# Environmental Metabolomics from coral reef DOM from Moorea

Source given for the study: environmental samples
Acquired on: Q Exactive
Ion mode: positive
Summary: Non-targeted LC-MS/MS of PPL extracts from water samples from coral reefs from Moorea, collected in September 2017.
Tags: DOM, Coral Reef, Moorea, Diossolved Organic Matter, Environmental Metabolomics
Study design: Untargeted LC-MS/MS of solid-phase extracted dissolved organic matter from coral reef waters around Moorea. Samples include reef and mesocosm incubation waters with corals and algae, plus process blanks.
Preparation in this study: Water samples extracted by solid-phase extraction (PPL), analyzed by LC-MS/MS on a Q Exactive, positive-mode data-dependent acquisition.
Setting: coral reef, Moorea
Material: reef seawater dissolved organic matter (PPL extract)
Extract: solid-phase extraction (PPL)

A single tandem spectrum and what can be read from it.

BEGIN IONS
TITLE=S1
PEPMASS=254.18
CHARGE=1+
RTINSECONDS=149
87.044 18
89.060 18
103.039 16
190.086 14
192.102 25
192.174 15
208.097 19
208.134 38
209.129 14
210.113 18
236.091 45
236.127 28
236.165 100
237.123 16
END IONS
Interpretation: No confident match or formula.
